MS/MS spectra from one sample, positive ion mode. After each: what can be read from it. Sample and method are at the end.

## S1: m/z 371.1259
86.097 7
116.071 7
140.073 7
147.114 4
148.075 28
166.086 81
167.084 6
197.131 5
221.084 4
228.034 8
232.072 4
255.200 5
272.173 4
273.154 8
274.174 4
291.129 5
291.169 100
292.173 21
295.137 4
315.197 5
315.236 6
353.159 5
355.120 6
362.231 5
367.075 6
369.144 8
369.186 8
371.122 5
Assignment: Neutral losses: SO3 to 291.169. Small ions: 116.071 C5H10NO2+, 86.097 C5H12N+. No confident formula. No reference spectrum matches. Retention 2.9 min.

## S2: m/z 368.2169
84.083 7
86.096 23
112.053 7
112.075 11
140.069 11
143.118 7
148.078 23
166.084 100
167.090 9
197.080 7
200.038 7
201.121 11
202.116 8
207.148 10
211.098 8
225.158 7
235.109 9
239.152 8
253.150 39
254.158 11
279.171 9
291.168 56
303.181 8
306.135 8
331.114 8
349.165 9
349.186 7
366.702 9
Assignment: Ion formula probably C18H30N3O5+. A better scan would help confirm this. (p = 0.74). Retention 2.9 min.

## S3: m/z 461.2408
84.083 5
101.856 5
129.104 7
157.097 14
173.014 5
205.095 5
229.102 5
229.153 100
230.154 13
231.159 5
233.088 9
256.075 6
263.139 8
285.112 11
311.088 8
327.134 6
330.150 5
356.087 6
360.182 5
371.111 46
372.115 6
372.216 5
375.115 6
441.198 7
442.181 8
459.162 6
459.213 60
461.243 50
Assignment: C20H37N4O6S+; most likely C20H36N4O6S as [M+H]+. No structure assigned. Class: Carboxylic acids and derivatives. A better scan would help confirm this. (p = 0.91). Retention 2.9 min.
Chance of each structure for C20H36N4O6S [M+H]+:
CCC(C)C(NC(=O)C1CCCN1C(=O)C(CCSC)NC(=O)C(N)C(C)O)C(=O)O (in silico), p=0.11
CSCCC(NC(=O)C(N)C(C)O)C(=O)N1CCCC1C(=O)NC(CC(C)C)C(=O)O (in silico), p=0.05
other, p=0.84

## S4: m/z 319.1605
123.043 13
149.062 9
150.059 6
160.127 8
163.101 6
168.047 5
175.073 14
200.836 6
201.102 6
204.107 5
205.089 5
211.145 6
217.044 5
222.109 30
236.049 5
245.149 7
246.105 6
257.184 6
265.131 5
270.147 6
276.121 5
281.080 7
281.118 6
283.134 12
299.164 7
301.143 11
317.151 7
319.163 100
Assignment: Neutral losses: 3 H2O to 265.131. Ion formula probably C15H24N2NaO4+. A better scan would help confirm this. Retention 3.0 min.

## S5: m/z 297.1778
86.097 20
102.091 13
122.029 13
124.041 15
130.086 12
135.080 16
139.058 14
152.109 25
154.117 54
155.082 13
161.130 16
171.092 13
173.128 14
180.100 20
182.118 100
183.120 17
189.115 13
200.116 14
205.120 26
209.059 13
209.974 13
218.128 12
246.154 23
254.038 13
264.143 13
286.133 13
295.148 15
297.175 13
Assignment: Ion formula probably C15H25N2O4+. A better scan would help confirm this. (p = 0.78). Retention 3.0 min.

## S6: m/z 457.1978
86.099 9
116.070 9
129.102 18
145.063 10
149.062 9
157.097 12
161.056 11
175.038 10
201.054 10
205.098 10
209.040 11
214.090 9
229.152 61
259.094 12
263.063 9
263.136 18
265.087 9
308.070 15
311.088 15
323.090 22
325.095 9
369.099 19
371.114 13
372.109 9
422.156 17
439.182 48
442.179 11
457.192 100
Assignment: Ion formula probably C24H29N2O7+. Another ion of the same compound would help confirm this. (p = 0.65). Retention 3.0 min.

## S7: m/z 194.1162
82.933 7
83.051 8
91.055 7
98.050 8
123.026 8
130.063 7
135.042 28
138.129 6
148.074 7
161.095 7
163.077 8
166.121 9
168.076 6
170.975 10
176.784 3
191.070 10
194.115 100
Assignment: Neutral losses: CO to 166.121, C2H6O to 148.074, C3H9N to 135.042. Peaks explained: 166.121 C10H16NO+, 135.042 C8H7O2+, 130.063 C9H8N+, 91.055 C7H7+. Ion formula probably C11H16NO2+. Retention 3.0 min.

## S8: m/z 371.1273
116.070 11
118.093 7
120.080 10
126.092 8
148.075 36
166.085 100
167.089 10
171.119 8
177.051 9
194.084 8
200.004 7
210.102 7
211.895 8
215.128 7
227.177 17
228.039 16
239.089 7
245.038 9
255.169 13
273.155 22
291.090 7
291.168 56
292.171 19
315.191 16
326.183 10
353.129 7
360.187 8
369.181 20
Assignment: Neutral losses: SO3 to 291.168. Small ions: 116.070 C5H10NO2+. No confident formula. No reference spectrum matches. Retention 3.0 min.

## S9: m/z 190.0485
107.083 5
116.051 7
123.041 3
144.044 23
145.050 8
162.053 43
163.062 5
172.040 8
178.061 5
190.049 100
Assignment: Neutral losses: CO to 162.053, CH2O2 to 144.044. Likely Kynurenic acid, O=C(O)c1cc(=O)c2ccccc2[nH]1 (C10H7NO3, [M+H]+). Class: Quinolines and derivatives. (p = 0.76). Retention 3.0 min.
Chance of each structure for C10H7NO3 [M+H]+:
Kynurenic acid, O=C(O)c1cc(=O)c2ccccc2[nH]1, p=0.76
8-hydroxy-2-quinolinecarboxylic acid, O=C(O)c1ccc2cccc(O)c2n1, p=0.05
other, p=0.19

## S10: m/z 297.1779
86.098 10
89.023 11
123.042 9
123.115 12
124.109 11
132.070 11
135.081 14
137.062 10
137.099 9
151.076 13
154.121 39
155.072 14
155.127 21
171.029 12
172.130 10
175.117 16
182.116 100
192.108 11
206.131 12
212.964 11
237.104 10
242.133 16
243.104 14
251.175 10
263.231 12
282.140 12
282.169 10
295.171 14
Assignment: C15H25N2O4+; most likely C15H24N2O4 as [M+H]+. No structure assigned. A better scan would help confirm this. (p = 0.72). Retention 3.0 min.

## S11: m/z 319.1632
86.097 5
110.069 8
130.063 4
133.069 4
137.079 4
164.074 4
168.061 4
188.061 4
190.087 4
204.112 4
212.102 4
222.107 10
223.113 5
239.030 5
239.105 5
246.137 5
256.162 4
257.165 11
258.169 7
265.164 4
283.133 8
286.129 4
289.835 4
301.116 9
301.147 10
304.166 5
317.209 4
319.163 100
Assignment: Ion formula probably C17H23N2O4+. A better scan would help confirm this. Retention 3.0 min.

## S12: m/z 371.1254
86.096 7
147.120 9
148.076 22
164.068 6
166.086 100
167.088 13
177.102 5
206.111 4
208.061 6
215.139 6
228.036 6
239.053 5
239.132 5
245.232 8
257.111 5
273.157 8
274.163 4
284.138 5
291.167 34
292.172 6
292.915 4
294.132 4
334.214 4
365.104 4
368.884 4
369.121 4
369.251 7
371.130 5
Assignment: Neutral losses: SO3 to 291.167. Small ions: 86.096 C5H12N+. Candidate ion formulas, none certain: C16H23N2O6S+ (score 0.09, explains 84%). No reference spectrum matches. Retention 3.0 min.

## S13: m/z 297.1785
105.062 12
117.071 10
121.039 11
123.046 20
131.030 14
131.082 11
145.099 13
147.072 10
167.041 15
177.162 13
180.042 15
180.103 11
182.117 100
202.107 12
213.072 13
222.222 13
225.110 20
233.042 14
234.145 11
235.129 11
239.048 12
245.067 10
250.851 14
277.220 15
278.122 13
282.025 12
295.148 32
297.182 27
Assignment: Ion formula C15H25N2O4+; adduct and structure open. A better scan would help confirm this. Retention 3.0 min.

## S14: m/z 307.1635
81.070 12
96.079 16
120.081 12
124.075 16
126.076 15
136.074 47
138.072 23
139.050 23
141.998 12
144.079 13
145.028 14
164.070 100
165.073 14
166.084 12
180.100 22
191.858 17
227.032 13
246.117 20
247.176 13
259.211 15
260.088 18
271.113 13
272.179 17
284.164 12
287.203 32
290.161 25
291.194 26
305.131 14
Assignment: Ion formula probably C16H23N2O4+. A better scan would help confirm this. (p = 0.84). Retention 3.0 min.

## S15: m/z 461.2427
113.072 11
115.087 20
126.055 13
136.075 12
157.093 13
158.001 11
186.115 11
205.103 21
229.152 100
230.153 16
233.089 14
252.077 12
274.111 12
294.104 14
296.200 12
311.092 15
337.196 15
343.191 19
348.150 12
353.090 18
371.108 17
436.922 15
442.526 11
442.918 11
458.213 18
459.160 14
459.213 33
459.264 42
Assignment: C20H37N4O6S+; most likely C20H36N4O6S as [M+H]+. No structure assigned. A better scan would help confirm this. (p = 0.87). Retention 3.0 min.

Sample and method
Species: Mus musculus
Acquired on: maXis
Preparation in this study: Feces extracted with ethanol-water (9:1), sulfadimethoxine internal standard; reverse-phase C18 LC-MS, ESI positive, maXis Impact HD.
Study design: Fecal metabolomics of mice on high-fat or normal chow diet across NAFLD, NASH and HCC models, including knockouts of immune genes (Iga, Cd8a, Rag1) and antibiotic treatment. The design compares immune-deficient mice with wild-type controls and diets.
Sample metadata: health: FVB, NASH driven HCC; antibiotics: none; time: 5 months; extract: ethanol-water (9:1); treatment: high-fat diet; method: reverse phase C18, ESI positive, maXis Impact HD; material: feces; strain: C57Bl/6
Project: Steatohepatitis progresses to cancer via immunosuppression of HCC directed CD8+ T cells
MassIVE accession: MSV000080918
